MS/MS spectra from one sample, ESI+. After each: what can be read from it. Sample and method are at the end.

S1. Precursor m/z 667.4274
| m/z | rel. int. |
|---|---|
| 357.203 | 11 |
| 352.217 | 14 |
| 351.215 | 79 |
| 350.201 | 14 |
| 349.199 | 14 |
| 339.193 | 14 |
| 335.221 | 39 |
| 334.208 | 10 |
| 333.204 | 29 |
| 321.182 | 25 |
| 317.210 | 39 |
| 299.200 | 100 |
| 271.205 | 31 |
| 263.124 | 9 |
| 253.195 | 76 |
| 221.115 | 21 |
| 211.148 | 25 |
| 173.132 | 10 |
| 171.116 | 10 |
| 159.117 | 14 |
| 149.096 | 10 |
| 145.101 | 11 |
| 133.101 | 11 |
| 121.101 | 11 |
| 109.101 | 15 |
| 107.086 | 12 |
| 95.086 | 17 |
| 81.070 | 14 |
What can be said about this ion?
Low-mass fragments fit 173.132 C13H17+, 159.117 C12H15+, 145.101 C11H13+, 133.101 C10H13+, 121.101 C9H13+, 109.101 C8H13+, 107.086 C8H11+, 95.086 C7H11+, 81.070 C6H9+. No confident formula. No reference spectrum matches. Retention 300 s.

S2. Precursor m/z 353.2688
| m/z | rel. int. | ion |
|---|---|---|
| 262.224 | 22 |  |
| 261.221 | 100 | C18H29O+ loss of C3H8O3 |
| 243.211 | 55 | C18H27+ |
| 187.148 | 18 | C14H19+ |
| 173.132 | 32 | C13H17+ |
| 163.148 | 34 | C12H19+ |
| 161.133 | 21 | C12H17+ |
| 159.117 | 28 | C12H15+ |
| 149.133 | 43 | C11H17+ |
| 147.117 | 24 | C11H15+ |
| 145.101 | 25 | C11H13+ |
| 135.117 | 51 | C10H15+ |
| 133.101 | 20 | C10H13+ |
| 131.085 | 28 | C10H11+ |
| 123.117 | 27 | C9H15+ |
| 121.101 | 55 | C9H13+ |
| 119.085 | 19 | C9H11+ |
| 109.101 | 45 | C8H13+ |
| 107.085 | 57 | C8H11+ |
| 105.070 | 19 | C8H9+ |
| 95.085 | 97 | C7H11+ |
| 93.070 | 66 | C7H9+ |
| 91.054 | 15 | C7H7+ |
| 83.086 | 15 | C6H11+ |
| 81.070 | 100 | C6H9+ |
| 79.054 | 37 | C6H7+ |
| 69.070 | 15 | C5H9+ |
| 67.055 | 67 | C5H7+ |
What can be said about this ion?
Tentatively the lipid MG 18:3 (C21H36O4, [M+H]+). Confidence 0.57. Retention 300 s.

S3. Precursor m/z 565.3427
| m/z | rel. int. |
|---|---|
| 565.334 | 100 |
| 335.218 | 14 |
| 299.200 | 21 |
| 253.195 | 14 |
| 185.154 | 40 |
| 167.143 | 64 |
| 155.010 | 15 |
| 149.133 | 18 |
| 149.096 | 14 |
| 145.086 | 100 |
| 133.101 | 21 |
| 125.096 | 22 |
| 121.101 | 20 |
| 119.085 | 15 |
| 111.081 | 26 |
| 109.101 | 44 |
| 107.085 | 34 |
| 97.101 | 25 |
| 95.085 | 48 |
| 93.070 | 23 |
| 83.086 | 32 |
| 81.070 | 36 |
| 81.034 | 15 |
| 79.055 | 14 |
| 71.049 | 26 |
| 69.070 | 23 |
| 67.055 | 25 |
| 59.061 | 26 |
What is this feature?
Low-mass fragments fit 149.133 C11H17+, 149.096 C10H13O+, 133.101 C10H13+, 121.101 C9H13+, 119.085 C9H11+, 109.101 C8H13+, 107.085 C8H11+, 97.101 C7H13+, 95.085 C7H11+, 93.070 C7H9+, 83.086 C6H11+, 81.070 C6H9+, 79.055 C6H7+, 69.070 C5H9+, 67.055 C5H7+, 59.061 C2H7N2+. No confident formula. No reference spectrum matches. Retention 305 s.

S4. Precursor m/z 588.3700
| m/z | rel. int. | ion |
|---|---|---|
| 447.348 | 9 | C28H47O4+ |
| 227.128 | 23 | C12H19O4+ |
| 189.112 | 14 | C9H17O4+ |
| 143.107 | 14 | C8H15O2+ |
| 135.080 | 9 | C9H11O+ |
| 133.101 | 9 | C10H13+ |
| 125.096 | 40 | C8H13O+ |
| 123.080 | 9 | C8H11O+ |
| 121.101 | 10 | C9H13+ |
| 109.101 | 26 | C8H13+ |
| 109.065 | 13 | C7H9O+ |
| 107.086 | 27 | C8H11+ |
| 99.044 | 10 | C5H7O2+ |
| 97.101 | 21 | C7H13+ |
| 95.085 | 19 | C7H11+ |
| 95.049 | 16 | C6H7O+ |
| 93.070 | 19 | C7H9+ |
| 91.054 | 9 | C7H7+ |
| 85.065 | 11 | C5H9O+ |
| 83.086 | 13 | C6H11+ |
| 83.049 | 13 | C5H7O+ |
| 81.070 | 23 | C6H9+ |
| 79.054 | 15 | C6H7+ |
| 75.044 | 12 | C3H7O2+ |
| 71.049 | 16 | C4H7O+ |
| 67.055 | 21 | C5H7+ |
| 59.050 | 100 | C3H7O+ |
| 55.055 | 15 | C4H7+ |
What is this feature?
Ion C30H54NO10+, likely [M+NH4]+ of C30H50O10; structure open. Confidence 0.86. Retention 303 s.

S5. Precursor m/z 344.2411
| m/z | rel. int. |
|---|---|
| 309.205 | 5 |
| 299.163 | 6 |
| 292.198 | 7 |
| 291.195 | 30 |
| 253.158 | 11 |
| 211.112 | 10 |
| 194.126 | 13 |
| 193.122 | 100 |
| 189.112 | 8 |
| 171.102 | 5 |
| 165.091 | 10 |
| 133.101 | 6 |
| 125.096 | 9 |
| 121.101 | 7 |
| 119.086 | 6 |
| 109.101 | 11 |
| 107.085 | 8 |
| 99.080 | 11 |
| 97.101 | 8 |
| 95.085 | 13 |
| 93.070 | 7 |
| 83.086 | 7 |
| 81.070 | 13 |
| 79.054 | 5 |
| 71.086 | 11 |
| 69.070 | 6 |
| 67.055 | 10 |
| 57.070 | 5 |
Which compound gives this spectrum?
Ion formula probably C18H34NO5+. This ion alone may not settle the call. Some main peaks are unassigned, so the spectrum may be mixed. Retention 302 s.

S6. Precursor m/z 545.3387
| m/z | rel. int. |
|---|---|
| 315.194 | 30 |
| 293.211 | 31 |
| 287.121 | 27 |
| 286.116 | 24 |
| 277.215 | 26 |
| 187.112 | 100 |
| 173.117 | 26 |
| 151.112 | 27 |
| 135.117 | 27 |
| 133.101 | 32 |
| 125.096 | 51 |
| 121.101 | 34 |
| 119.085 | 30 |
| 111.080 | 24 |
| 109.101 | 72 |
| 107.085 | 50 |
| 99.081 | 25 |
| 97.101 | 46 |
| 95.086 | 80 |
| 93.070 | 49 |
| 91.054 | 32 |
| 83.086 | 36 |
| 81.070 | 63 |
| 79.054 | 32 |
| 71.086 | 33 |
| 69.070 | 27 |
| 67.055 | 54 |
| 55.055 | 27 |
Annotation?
Low-mass fragments fit 135.117 C10H15+, 133.101 C10H13+, 121.101 C9H13+, 119.085 C9H11+, 109.101 C8H13+, 107.085 C8H11+, 97.101 C7H13+, 95.086 C7H11+, 93.070 C7H9+, 91.054 C7H7+, 83.086 C6H11+, 81.070 C6H9+, 79.054 C6H7+, 71.086 C5H11+, 69.070 C5H9+, 67.055 C5H7+, 55.055 C4H7+. Possible markers: 91.054 (benzyl or tropylium). Tentative formulas, best first: C31H49N2O4S+ (100% of fragment height); C32H50O5P+ (100% of fragment height). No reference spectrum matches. Retention 307 s.

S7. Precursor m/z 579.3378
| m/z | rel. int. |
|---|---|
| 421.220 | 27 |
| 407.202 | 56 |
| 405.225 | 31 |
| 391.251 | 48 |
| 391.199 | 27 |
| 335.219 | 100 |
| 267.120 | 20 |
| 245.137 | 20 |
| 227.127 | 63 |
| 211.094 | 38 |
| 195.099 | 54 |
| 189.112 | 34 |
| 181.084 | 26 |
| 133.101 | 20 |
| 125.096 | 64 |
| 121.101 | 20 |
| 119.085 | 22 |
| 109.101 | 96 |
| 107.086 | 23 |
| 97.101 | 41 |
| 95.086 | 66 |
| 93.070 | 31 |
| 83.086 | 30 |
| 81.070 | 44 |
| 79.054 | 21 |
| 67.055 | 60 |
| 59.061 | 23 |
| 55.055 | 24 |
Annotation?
Low-mass fragments fit 133.101 C10H13+, 121.101 C9H13+, 119.085 C9H11+, 109.101 C8H13+, 107.086 C8H11+, 97.101 C7H13+, 95.086 C7H11+, 93.070 C7H9+, 83.086 C6H11+, 81.070 C6H9+, 79.054 C6H7+, 67.055 C5H7+, 59.061 C2H7N2+, 55.055 C4H7+. No confident formula. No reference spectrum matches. Retention 307 s.

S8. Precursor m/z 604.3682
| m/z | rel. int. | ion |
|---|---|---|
| 570.335 | 5 |  |
| 569.332 | 12 | C30H49O10+ loss of H2O + NH3 |
| 551.319 | 4 | C30H47O9+ loss of 2 H2O + NH3 |
| 415.232 | 19 | C21H35O8+ |
| 400.241 | 11 |  |
| 399.237 | 44 | C21H35O7+ |
| 397.222 | 21 | C21H33O7+ |
| 381.227 | 9 | C21H33O6+ |
| 245.138 | 7 | C12H21O5+ |
| 228.131 | 11 |  |
| 227.128 | 100 | C12H19O4+ |
| 189.112 | 53 | C9H17O4+ |
| 173.117 | 9 | C9H17O3+ |
| 171.101 | 14 | C9H15O3+ |
| 155.107 | 5 | C9H15O2+ |
| 153.091 | 9 | C9H13O2+ |
| 135.080 | 6 | C9H11O+ |
| 126.099 | 4 |  |
| 125.096 | 58 | C8H13O+ |
| 109.101 | 30 | C8H13+ |
| 107.086 | 13 | C8H11+ |
| 97.101 | 40 | C7H13+ |
| 93.070 | 5 | C7H9+ |
| 83.086 | 12 | C6H11+ |
| 81.070 | 7 | C6H9+ |
| 79.054 | 5 | C6H7+ |
| 67.055 | 20 | C5H7+ |
| 55.055 | 8 | C4H7+ |
Identity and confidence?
Ion formula probably C30H54NO11+. Retention 301 s.

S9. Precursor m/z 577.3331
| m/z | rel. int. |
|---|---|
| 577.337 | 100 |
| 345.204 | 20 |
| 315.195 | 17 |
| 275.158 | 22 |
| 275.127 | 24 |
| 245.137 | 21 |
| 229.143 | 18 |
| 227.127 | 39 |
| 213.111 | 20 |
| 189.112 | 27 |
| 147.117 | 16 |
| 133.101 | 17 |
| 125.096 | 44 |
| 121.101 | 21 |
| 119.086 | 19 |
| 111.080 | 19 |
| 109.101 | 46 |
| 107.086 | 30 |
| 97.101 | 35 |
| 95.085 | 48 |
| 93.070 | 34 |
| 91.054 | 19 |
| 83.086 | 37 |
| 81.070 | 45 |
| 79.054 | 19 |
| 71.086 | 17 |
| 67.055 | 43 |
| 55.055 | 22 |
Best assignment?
Low-mass fragments fit 147.117 C11H15+, 133.101 C10H13+, 121.101 C9H13+, 119.086 C9H11+, 109.101 C8H13+, 107.086 C8H11+, 97.101 C7H13+, 95.085 C7H11+, 93.070 C7H9+, 91.054 C7H7+, 83.086 C6H11+, 81.070 C6H9+, 79.054 C6H7+, 71.086 C5H11+, 67.055 C5H7+, 55.055 C4H7+. Possible markers: 91.054 (benzyl or tropylium). Tentative formulas, best first: C32H49O9+ (96% of fragment height). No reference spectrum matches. Retention 304 s.

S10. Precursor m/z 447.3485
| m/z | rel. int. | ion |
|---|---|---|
| 295.226 | 46 | C18H31O3+ |
| 277.216 | 83 | C18H29O2+ |
| 187.112 | 40 | C13H15O+ |
| 173.117 | 36 | C9H17O3+ |
| 161.133 | 29 | C12H17+ |
| 151.112 | 29 | C10H15O+ |
| 139.112 | 48 | C9H15O+ |
| 137.096 | 37 | C9H13O+ |
| 135.117 | 42 | C10H15+ |
| 133.101 | 40 | C10H13+ |
| 125.096 | 46 | C8H13O+ |
| 123.080 | 30 | C8H11O+ |
| 121.101 | 54 | C9H13+ |
| 119.085 | 43 | C9H11+ |
| 109.101 | 93 | C8H13+ |
| 107.086 | 58 | C8H11+ |
| 105.070 | 32 | C8H9+ |
| 99.080 | 87 | C6H11O+ |
| 97.101 | 41 | C7H13+ |
| 95.085 | 100 | C7H11+ |
| 93.070 | 64 | C7H9+ |
| 83.086 | 43 | C6H11+ |
| 81.070 | 91 | C6H9+ |
| 79.054 | 33 | C6H7+ |
| 71.086 | 87 | C5H11+ |
| 69.070 | 48 | C5H9+ |
| 67.055 | 71 | C5H7+ |
| 57.070 | 29 | C4H9+ |
Identity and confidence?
Ion formula probably C28H47O4+. This ion alone may not settle the call. Confidence 0.82. Retention 305 s.

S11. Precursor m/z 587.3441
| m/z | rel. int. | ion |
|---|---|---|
| 415.233 | 17 | C21H35O8+ |
| 399.238 | 41 | C21H35O7+ |
| 397.222 | 21 | C21H33O7+ |
| 381.228 | 12 | C21H33O6+ |
| 293.211 | 10 | C18H29O3+ |
| 245.138 | 13 | C12H21O5+ |
| 228.131 | 11 |  |
| 227.128 | 100 | C12H19O4+ |
| 189.112 | 72 | C9H17O4+ |
| 173.118 | 13 | C9H17O3+ |
| 171.102 | 17 | C9H15O3+ |
| 153.091 | 13 | C9H13O2+ |
| 143.107 | 10 | C8H15O2+ |
| 135.080 | 11 | C9H11O+ |
| 125.096 | 88 | C8H13O+ |
| 119.086 | 10 | C9H11+ |
| 109.101 | 48 | C8H13+ |
| 107.086 | 29 | C8H11+ |
| 97.101 | 59 | C7H13+ |
| 95.086 | 16 | C7H11+ |
| 93.070 | 16 | C7H9+ |
| 83.086 | 22 | C6H11+ |
| 83.049 | 10 | C5H7O+ |
| 81.070 | 18 | C6H9+ |
| 79.054 | 13 | C6H7+ |
| 67.055 | 34 | C5H7+ |
| 59.050 | 40 | C3H7O+ |
| 55.055 | 20 | C4H7+ |
What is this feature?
Ion formula probably C30H51O11+. This ion alone may not settle the call. Confidence 0.90. Retention 301 s.

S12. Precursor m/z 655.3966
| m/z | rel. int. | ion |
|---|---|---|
| 340.196 | 13 |  |
| 339.193 | 68 | C20H28NaO3+ |
| 322.185 | 19 |  |
| 321.182 | 100 | C20H26NaO2+ |
Which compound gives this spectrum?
Ion formula probably C40H56NaO6+. Confidence 0.75. Retention 302 s.

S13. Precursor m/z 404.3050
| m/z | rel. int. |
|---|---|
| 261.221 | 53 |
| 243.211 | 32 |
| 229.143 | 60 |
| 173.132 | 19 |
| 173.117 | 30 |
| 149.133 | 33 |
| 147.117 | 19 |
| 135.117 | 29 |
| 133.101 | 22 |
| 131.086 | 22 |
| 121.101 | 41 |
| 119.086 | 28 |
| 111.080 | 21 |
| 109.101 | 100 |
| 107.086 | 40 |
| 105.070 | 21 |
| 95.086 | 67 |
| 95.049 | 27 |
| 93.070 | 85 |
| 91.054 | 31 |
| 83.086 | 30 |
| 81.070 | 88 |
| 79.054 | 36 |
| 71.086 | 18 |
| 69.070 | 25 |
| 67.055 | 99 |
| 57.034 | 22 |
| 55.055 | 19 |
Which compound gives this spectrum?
Low-mass fragments fit 173.132 C13H17+, 149.133 C11H17+, 147.117 C11H15+, 135.117 C10H15+, 133.101 C10H13+, 131.086 C10H11+, 121.101 C9H13+, 119.086 C9H11+, 109.101 C8H13+, 107.086 C8H11+, 105.070 C8H9+, 95.086 C7H11+, 93.070 C7H9+, 91.054 C7H7+, 83.086 C6H11+, 81.070 C6H9+, 79.054 C6H7+, 71.086 C5H11+, 69.070 C5H9+, 67.055 C5H7+, 57.034 C3H5O+, 55.055 C4H7+. Possible markers: 91.054 (benzyl or tropylium). Tentative formulas, best first: C27H38N3+ (86% of fragment height). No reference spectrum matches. Retention 305 s.

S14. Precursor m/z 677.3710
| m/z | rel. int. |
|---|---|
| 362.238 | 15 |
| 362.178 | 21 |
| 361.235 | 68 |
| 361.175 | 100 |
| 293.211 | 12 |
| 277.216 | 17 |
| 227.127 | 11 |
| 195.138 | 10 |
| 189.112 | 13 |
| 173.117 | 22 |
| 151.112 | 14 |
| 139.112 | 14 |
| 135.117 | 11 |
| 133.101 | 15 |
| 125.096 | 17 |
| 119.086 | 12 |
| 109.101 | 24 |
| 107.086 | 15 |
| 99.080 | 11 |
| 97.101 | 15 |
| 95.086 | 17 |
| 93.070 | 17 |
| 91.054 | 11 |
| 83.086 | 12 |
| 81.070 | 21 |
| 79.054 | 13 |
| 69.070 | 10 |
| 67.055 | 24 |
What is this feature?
Low-mass fragments fit 135.117 C10H15+, 133.101 C10H13+, 119.086 C9H11+, 109.101 C8H13+, 107.086 C8H11+, 97.101 C7H13+, 95.086 C7H11+, 93.070 C7H9+, 91.054 C7H7+, 83.086 C6H11+, 81.070 C6H9+, 79.054 C6H7+, 69.070 C5H9+, 67.055 C5H7+. No confident formula. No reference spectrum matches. Retention 303 s.

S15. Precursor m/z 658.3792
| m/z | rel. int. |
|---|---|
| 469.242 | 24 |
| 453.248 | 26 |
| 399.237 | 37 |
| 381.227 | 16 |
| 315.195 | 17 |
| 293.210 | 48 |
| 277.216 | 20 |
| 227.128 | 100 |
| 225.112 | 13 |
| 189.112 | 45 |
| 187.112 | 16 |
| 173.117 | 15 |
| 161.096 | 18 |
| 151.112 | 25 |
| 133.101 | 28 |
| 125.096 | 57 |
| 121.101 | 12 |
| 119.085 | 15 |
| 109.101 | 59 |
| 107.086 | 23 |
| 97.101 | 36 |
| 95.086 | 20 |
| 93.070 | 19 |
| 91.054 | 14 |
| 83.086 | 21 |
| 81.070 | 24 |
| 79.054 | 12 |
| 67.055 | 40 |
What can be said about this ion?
Low-mass fragments fit 133.101 C10H13+, 121.101 C9H13+, 119.085 C9H11+, 109.101 C8H13+, 107.086 C8H11+, 97.101 C7H13+, 95.086 C7H11+, 93.070 C7H9+, 91.054 C7H7+, 83.086 C6H11+, 81.070 C6H9+, 79.054 C6H7+, 67.055 C5H7+. Tentative formulas, best first: C33H56NO12+ (100% of fragment height). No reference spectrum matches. Retention 305 s.

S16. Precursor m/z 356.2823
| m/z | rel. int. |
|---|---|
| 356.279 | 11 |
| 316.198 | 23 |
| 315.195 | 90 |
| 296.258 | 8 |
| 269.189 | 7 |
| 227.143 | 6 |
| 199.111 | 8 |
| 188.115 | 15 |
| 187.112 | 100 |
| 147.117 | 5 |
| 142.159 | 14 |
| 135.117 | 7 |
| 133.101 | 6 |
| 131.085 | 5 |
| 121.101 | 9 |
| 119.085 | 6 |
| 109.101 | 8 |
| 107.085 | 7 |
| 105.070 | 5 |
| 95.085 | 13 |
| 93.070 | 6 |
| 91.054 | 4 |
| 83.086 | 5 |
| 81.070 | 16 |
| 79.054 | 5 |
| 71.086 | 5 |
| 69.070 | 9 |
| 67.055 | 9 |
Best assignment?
Low-mass fragments fit 142.159 C9H20N+, 135.117 C10H15+, 133.101 C10H13+, 131.085 C10H11+, 121.101 C9H13+, 119.085 C9H11+, 109.101 C8H13+, 107.085 C8H11+, 95.085 C7H11+, 93.070 C7H9+, 81.070 C6H9+, 69.070 C5H9+, 67.055 C5H7+. No confident formula. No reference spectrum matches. Retention 304 s.

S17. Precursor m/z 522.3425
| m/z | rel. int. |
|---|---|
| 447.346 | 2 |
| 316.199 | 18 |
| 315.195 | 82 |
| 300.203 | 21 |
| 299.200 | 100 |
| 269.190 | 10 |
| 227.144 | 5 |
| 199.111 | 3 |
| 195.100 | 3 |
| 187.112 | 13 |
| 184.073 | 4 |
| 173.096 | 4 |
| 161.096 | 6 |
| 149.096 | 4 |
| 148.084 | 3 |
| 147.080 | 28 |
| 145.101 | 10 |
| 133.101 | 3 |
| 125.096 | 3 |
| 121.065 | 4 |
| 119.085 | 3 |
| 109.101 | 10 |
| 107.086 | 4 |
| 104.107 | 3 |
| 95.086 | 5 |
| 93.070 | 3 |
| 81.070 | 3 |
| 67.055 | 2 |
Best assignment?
Low-mass fragments fit 145.101 C11H13+, 109.101 C8H13+, 95.086 C7H11+. No confident formula. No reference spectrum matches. Retention 303 s.

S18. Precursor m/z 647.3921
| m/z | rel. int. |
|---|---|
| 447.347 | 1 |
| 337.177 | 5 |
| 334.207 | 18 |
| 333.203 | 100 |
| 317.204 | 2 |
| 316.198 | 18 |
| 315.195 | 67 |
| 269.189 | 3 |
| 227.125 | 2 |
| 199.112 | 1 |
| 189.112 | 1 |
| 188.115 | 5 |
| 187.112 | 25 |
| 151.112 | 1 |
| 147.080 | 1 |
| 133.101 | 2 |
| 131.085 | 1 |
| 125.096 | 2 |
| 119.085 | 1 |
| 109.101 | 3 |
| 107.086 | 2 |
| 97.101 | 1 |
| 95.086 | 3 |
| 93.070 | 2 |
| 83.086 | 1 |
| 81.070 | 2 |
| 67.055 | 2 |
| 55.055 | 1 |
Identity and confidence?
Ion formula probably C40H55O7+. This ion alone may not settle the call. Retention 306 s.

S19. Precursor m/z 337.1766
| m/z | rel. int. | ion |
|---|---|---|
| 337.177 | 100 | C20H26NaO3+ precursor |
| 319.226 | 1 |  |
| 301.216 | 1 |  |
| 259.206 | 2 |  |
| 173.132 | 1 | C13H17+ |
| 147.117 | 1 | C11H15+ |
| 135.117 | 1 | C10H15+ |
| 133.101 | 1 | C10H13+ |
| 123.117 | 1 | C9H15+ |
| 121.101 | 2 | C9H13+ |
| 119.085 | 1 | C9H11+ |
| 111.080 | 1 | C7H11O+ |
| 109.101 | 2 | C8H13+ |
| 107.085 | 1 | C8H11+ |
| 105.070 | 1 | C8H9+ |
| 95.086 | 2 | C7H11+ |
| 93.070 | 1 | C7H9+ |
| 83.086 | 1 | C6H11+ |
| 81.070 | 2 | C6H9+ |
| 79.054 | 1 | C6H7+ |
| 69.070 | 1 | C5H9+ |
| 67.054 | 1 | C5H7+ |
What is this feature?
Ion formula probably C20H26NaO3+. Confidence 0.85. Retention 306 s.

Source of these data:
Species: Mus musculus
MS platform: Q Exactive
Preparation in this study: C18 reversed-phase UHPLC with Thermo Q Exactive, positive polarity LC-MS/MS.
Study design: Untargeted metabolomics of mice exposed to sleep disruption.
Treatment: sleep disruption (group not specified)
Method: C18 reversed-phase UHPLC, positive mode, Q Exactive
Strain: C57BL/6N
Dataset: ONR MouseStudy
MassIVE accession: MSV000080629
